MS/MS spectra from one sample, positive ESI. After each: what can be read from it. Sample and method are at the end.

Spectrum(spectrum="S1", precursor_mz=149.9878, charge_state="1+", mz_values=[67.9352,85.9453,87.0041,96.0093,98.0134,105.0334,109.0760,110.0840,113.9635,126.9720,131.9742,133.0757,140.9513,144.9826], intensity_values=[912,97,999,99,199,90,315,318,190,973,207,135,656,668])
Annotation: No annotation. tR 490 s.

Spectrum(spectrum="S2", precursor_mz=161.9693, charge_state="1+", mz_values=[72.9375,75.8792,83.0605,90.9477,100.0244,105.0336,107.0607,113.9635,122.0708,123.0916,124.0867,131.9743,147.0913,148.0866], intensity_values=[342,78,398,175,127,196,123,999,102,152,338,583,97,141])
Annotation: Unknown. tR 468 s.

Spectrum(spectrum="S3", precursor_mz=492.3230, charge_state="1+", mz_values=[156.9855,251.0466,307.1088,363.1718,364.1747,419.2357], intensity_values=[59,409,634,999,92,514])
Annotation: [M+NH4]+ of C28H43O4P; best candidate, uncertain: bis(2,4-ditert-butylphenyl) hydrogen phosphate, CC(C)(C)c1ccc(OP(=O)(O)Oc2ccc(C(C)(C)C)cc2C(C)(C)C)c(C(C)(C)C)c1. Likely class: Organic phosphoric acids and derivatives. (p = 0.64). tR 465 s.
Chance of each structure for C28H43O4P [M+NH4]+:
  bis(2,4-ditert-butylphenyl) hydrogen phosphate, CC(C)(C)c1ccc(OP(=O)(O)Oc2ccc(C(C)(C)C)cc2C(C)(C)C)c(C(C)(C)C)c1 (0.64)
  bis(2,6-ditert-butylphenyl) hydrogen phosphate, CC(C)(C)c1cccc(C(C)(C)C)c1OP(=O)(O)Oc1c(C(C)(C)C)cccc1C(C)(C)C (0.04)
  bis(3,5-ditert-butylphenyl) hydrogen phosphate, CC(C)(C)c1cc(OP(=O)(O)Oc2cc(C(C)(C)C)cc(C(C)(C)C)c2)cc(C(C)(C)C)c1 (0.03)
  other (0.29)
Peak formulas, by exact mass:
  419.2357 C24H36O4P+ (loss of C4H11N)
  363.1718 C20H28O4P+ (loss of C8H19N)
  307.1088 C16H20O4P+ (loss of C12H27N)
  251.0466 C12H12O4P+

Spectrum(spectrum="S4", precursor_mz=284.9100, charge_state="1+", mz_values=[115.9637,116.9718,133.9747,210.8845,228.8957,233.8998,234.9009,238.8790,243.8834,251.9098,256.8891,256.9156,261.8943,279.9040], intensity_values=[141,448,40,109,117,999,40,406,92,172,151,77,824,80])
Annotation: Reads as inorganic or metal-containing ion. (p = 0.80). tR 483 s.

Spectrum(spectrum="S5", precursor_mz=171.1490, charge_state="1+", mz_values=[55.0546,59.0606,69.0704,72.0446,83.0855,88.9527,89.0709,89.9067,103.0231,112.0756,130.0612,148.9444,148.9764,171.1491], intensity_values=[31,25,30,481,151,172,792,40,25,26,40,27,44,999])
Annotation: [M+H]+ of C9H18N2O; best candidate, uncertain: 3-Cyclohexyl-1,1-dimethylurea, CN(C)C(=O)NC1CCCCC1. (p = 0.55). tR 484 s.
Chance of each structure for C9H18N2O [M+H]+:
  3-Cyclohexyl-1,1-dimethylurea, CN(C)C(=O)NC1CCCCC1 (0.55)
  other (0.45)
Peak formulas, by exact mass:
  171.1491 precursor
  89.0709 C3H9N2O+ (loss of C6H10)
  83.0855 C6H11+ (loss of C3H8N2O)
  72.0446 C3H6NO+ (loss of C6H13N)

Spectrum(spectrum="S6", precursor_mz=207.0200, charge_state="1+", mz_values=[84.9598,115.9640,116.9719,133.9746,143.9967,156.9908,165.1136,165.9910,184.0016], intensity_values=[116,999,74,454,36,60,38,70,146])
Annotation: Reads as inorganic or metal-containing ion. This scan alone may not settle the call. (p = 0.78). tR 490 s.

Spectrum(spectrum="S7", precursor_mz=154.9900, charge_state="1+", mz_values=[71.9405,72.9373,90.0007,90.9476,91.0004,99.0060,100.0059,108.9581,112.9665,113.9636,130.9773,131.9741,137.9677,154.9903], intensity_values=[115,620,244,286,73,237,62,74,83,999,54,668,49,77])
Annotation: Reads as inorganic or metal-containing ion. (p = 0.80). tR 474 s.

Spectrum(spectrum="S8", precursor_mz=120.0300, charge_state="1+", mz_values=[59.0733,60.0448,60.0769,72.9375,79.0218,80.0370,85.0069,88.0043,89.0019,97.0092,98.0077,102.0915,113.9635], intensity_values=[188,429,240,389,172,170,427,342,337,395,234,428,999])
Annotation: Neutral losses: CH4O to 88.0043. Small ions: 60.0448 C2H6NO+. tR 484 s.

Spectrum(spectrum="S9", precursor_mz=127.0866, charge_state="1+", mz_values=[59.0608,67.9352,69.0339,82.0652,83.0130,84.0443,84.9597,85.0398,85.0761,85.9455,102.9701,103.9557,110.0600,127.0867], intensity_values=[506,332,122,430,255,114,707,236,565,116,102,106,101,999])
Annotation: Likely formula C6H10N2O ([M+H]+, ion C6H11N2O+). (p = 0.87). tR 468 s.
Chance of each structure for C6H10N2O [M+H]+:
  2,4-dimethyl-4,5-dihydro-1H-pyrimidin-6-one, CC1=NC(C)CC(=O)N1 (0.40)
  1,4-dimethyl-4,5-dihydropyrimidin-6-one, CC1CC(=O)N(C)C=N1 (0.05)
  other (0.55)
Peak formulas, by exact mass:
  127.0867 precursor
  110.0600 C6H8NO+ (loss of NH3)
  85.0761 C4H9N2+ (loss of C2H2O)
  85.0398 C3H5N2O+ (loss of C3H6)
  84.0443 C4H6NO+ (loss of C2H5N)
  82.0652 C5H8N+ (loss of CH3NO)
  69.0339 C4H5O+ (loss of C2H6N2)
  59.0608 C2H7N2+ (loss of C4H4O)

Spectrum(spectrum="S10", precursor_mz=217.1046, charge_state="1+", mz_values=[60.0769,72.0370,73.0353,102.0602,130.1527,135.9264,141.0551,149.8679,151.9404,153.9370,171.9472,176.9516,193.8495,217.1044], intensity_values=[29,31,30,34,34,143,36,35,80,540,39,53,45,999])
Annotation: Reads as inorganic or metal-containing ion. (p = 0.80). tR 495 s.

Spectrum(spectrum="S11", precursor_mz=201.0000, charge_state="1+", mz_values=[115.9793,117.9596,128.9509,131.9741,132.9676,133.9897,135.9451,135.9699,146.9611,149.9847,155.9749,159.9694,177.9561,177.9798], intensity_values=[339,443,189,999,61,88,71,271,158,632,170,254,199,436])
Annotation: Reads as inorganic or metal-containing ion. (p = 0.80). tR 490 s.

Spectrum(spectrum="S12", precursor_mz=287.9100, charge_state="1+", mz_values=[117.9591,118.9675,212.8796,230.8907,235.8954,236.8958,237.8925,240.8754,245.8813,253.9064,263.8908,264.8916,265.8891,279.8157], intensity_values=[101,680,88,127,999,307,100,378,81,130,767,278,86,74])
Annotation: Reads as inorganic or metal-containing ion. (p = 0.80). tR 497 s.

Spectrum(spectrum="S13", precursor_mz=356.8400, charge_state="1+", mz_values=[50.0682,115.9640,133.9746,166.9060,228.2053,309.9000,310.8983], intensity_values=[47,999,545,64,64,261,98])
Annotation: Reads as inorganic or metal-containing ion. (p = 0.80). tR 471 s.

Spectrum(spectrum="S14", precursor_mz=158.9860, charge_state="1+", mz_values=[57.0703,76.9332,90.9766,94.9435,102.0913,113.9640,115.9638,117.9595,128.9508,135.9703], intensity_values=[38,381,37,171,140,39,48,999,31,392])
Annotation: Reads as inorganic or metal-containing ion. (p = 0.80). tR 496 s.

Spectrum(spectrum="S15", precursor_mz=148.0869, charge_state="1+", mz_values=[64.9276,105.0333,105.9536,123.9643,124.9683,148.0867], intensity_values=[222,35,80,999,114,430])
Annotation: Tentative composition C8H10N3+. This ion alone may not settle the call. Much of the strong signal is not assigned to this ion. tR 485 s.

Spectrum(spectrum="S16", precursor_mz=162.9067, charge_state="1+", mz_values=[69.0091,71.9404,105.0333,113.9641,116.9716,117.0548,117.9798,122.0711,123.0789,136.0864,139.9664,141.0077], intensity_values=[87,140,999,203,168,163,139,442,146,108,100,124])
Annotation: Reads as inorganic or metal-containing ion. This scan alone may not settle the call. (p = 0.78). tR 489 s.

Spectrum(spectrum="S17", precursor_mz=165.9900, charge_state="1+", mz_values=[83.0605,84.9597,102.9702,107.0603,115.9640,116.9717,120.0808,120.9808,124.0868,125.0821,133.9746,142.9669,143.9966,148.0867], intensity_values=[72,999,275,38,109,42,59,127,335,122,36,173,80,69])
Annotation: No annotation. tR 472 s.

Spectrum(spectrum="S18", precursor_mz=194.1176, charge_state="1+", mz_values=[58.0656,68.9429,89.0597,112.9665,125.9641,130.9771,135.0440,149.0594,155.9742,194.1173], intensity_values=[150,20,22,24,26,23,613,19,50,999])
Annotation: Likely formula C11H15NO2 ([M+H]+, ion C11H16NO2+). This scan alone may not settle the call. (p = 0.91). tR 497 s.
Peak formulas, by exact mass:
  194.1173 precursor
  135.0440 C8H7O2+ (loss of C3H9N)
  58.0656 C3H8N+ (loss of C8H8O2)

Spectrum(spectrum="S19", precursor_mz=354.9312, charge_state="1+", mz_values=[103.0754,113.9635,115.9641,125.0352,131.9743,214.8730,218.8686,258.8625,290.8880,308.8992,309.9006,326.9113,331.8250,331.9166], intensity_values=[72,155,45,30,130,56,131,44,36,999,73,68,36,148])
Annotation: Reads as inorganic or metal-containing ion. (p = 0.80). tR 469 s.

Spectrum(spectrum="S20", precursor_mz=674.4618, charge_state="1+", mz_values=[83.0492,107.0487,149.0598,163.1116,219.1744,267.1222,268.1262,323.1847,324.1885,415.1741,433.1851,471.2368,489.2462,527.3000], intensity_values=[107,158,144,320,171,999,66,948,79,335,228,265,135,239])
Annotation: [M+NH4]+ of C39H60O8, probably CC(C)(C)c1cc(CCC(=O)OCC(CO)(CO)COC(=O)CCc2cc(C(C)(C)C)c(O)c(C(C)(C)C)c2)cc(C(C)(C)C)c1O. (p = 0.77). tR 466 s.
Chance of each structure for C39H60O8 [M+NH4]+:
  CC(C)(C)c1cc(CCC(=O)OCC(CO)(CO)COC(=O)CCc2cc(C(C)(C)C)c(O)c(C(C)(C)C)c2)cc(C(C)(C)C)c1O (0.77)
  other (0.23)
Peak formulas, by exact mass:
  489.2462 C27H37O8+ (loss of C12H27N)
  433.1851 C23H29O8+
  323.1847 C18H27O5+
  267.1222 C14H19O5+
  219.1744 C15H23O+ (piece *Cc1cc(C(C)(C)C)c(O)c(C(C)(C)C)c1)
  163.1116 C11H15O+
  149.0598 C9H9O2+
  107.0487 C7H7O+ hydroxybenzyl
  83.0492 C5H7O+

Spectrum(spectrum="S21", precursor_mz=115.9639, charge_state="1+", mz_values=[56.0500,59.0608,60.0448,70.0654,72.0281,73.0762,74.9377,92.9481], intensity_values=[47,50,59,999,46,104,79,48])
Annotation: Unknown. tR 487 s.

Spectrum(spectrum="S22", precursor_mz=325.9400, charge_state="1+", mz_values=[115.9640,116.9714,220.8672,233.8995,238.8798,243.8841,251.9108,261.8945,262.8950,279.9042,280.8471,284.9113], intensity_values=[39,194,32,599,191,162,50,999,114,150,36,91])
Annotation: Reads as inorganic or metal-containing ion. (p = 0.80). tR 480 s.

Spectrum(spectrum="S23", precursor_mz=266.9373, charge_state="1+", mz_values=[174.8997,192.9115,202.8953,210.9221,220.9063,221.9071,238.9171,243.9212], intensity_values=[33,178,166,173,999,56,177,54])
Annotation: Reads as inorganic or metal-containing ion. (p = 0.80). tR 477 s.

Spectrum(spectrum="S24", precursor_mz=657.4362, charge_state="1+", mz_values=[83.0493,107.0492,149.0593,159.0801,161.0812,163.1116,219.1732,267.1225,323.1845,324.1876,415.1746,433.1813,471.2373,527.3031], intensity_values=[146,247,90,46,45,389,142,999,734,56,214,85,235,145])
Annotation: [M+H]+ of C39H60O8; best candidate, uncertain: CC(C)(C)c1cc(CCC(=O)OCC(CO)(CO)COC(=O)CCc2cc(C(C)(C)C)c(O)c(C(C)(C)C)c2)cc(C(C)(C)C)c1O. Likely class: Benzene and substituted derivatives. (p = 0.62). tR 466 s.
Chance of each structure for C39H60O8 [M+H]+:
  CC(C)(C)c1cc(CCC(=O)OCC(CO)(CO)COC(=O)CCc2cc(C(C)(C)C)c(O)c(C(C)(C)C)c2)cc(C(C)(C)C)c1O (0.62)
  CC(C)(C)c1cc(CCC(=O)OCC(C)(COC(=O)CCc2cc(C(C)(C)C)c(O)c(C(C)(C)C)c2)C(O)O)cc(C(C)(C)C)c1O (0.07)
  other (0.31)
Peak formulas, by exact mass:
  471.2373 C27H35O7+ (loss of C12H26O)
  415.1746 C23H27O7+
  323.1845 C18H27O5+
  267.1225 C14H19O5+
  163.1116 C11H15O+
  161.0812 C7H13O4+
  159.0801 C11H11O+
  149.0593 C9H9O2+
  107.0492 C7H7O+
  83.0493 C5H7O+

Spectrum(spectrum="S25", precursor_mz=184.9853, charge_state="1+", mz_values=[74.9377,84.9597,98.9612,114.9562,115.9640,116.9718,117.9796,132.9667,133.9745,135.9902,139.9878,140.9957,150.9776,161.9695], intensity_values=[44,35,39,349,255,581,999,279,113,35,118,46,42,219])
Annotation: Reads as inorganic or metal-containing ion. (p = 0.80). tR 488 s.

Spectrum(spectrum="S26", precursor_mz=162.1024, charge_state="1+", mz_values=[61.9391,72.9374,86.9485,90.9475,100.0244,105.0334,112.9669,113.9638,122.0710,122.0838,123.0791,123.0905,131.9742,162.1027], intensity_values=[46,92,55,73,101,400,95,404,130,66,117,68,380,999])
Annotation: Tentative composition C9H12N3+. This spectrum alone may not be enough to confirm it. tR 479 s.

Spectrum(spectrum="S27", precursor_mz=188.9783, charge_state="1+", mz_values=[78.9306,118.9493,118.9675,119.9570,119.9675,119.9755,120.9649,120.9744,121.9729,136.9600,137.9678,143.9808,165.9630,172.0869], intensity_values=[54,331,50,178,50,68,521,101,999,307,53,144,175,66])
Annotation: Reads as inorganic or metal-containing ion. (p = 0.80). tR 470 s.

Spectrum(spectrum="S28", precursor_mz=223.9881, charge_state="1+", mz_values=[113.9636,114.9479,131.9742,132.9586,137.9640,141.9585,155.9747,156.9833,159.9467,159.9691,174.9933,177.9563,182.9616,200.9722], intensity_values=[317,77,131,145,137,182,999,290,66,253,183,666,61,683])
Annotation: Reads as inorganic or metal-containing ion. (p = 0.80). tR 482 s.

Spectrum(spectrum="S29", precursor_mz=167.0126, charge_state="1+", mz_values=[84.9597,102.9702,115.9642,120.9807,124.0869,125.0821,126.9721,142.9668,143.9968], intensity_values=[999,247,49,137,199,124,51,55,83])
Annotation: Reads as inorganic or metal-containing ion. (p = 0.80). tR 488 s.

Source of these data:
Species: Homo sapiens
Acquired on: Q Exactive
Preparation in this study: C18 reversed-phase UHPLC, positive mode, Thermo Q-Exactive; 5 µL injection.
Time: waking
Method: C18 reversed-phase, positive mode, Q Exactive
Data set: SEED - - part 1 Jan 2018
